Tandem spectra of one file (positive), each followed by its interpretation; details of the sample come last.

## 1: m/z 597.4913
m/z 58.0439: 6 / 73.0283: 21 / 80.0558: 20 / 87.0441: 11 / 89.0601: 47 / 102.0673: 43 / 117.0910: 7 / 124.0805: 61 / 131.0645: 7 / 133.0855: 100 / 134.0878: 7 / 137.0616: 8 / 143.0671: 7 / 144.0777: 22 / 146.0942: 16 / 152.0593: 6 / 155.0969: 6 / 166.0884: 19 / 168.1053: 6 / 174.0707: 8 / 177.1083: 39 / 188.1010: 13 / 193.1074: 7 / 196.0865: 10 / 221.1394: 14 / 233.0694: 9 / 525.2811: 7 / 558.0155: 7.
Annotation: Small ions: 117.0910 C6H13O2+, 89.0601 C4H9O2+, 87.0441 C4H7O2+, 73.0283 C3H5O2+. Often a marker: 89.0601 (polyethylene glycol unit); isomers are possible. Retention time: 5.0 min.

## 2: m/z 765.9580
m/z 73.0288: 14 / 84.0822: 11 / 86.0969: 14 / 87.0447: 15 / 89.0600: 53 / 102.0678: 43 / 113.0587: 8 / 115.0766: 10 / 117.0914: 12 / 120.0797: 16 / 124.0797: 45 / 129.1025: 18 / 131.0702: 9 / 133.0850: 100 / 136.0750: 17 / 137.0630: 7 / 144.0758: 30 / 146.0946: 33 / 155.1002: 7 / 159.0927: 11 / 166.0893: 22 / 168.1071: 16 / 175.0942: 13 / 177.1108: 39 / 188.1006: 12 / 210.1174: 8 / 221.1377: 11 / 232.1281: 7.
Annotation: Small ions: 136.0750 C8H10NO+, 131.0702 C6H11O3+, 120.0797 C8H10N+, 89.0600 C4H9O2+, 73.0288 C3H5O2+. Often a marker: 136.0750 (tyrosine immonium), 120.0797 (phenylalanine immonium), 89.0600 (polyethylene glycol unit); isomers are possible. Retention time: 5.0 min.

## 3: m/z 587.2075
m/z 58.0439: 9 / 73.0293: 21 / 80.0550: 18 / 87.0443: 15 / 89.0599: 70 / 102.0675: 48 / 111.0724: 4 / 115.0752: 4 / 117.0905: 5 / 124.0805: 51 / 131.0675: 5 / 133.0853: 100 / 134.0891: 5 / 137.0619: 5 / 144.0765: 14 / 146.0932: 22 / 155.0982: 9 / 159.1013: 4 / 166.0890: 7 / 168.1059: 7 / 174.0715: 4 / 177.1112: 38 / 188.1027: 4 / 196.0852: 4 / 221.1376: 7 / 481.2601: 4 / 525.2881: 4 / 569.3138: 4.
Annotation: Small ions: 117.0905 C6H13O2+, 89.0599 C4H9O2+, 87.0443 C4H7O2+. Often a marker: 89.0599 (polyethylene glycol unit); isomers are possible. Retention time: 4.9 min.

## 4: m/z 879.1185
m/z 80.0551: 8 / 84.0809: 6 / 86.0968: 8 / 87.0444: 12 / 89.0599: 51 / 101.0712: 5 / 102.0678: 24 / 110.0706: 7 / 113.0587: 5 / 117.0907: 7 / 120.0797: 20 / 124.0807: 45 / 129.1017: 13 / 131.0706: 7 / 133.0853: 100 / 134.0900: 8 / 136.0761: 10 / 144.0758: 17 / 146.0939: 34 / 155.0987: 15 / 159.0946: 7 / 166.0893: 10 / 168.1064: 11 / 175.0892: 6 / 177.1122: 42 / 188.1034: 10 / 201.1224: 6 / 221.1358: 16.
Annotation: Small ions: 129.1017 C6H13N2O+, 117.0907 C6H13O2+, 110.0706 C5H8N3+, 89.0599 C4H9O2+, 87.0444 C4H7O2+, 84.0809 C5H10N+. Often a marker: 89.0599 (polyethylene glycol unit); isomers are possible. Retention time: 4.9 min.

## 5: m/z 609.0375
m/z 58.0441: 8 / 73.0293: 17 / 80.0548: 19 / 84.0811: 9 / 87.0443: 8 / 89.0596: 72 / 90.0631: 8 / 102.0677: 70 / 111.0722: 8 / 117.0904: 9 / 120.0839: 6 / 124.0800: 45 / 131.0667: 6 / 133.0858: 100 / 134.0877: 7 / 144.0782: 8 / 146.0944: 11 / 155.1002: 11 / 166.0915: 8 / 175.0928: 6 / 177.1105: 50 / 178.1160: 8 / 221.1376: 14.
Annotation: Small ions: 117.0904 C6H13O2+, 89.0596 C4H9O2+, 87.0443 C4H7O2+, 84.0811 C5H10N+. Often a marker: 89.0596 (polyethylene glycol unit); isomers are possible. Retention time: 4.4 min.

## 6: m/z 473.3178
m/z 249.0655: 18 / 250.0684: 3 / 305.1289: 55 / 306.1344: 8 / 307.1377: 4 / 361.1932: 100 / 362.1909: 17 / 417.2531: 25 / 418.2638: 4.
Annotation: Ion C29H46O3P+, likely [M+H]+ of C29H45O3P; structure open. Retention time: 8.8 min.

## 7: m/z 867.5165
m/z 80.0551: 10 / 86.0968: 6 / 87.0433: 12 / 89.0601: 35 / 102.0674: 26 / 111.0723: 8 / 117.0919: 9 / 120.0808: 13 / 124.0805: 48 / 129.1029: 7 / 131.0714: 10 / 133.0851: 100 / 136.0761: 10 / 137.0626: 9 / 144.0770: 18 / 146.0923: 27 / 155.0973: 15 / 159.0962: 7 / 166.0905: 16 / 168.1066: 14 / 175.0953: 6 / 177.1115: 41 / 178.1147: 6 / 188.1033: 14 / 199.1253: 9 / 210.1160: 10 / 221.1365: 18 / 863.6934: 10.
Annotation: Small ions: 120.0808 C8H10N+, 89.0601 C4H9O2+, 87.0433 C4H7O2+, 86.0968 C5H12N+. Often a marker: 89.0601 (polyethylene glycol unit); isomers are possible. Retention time: 4.9 min.

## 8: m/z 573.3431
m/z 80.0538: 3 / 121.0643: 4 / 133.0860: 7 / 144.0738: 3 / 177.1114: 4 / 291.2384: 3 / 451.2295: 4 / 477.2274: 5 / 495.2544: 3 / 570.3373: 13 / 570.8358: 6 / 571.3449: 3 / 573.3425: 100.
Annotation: Small ions: 121.0643 C8H9O+. Retention time: 6.6 min.

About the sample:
Sample origin: Homo sapiens
Mass spectrometer: impact
Material: intestinal biopsy
Clinical group: inflammatory bowel disease
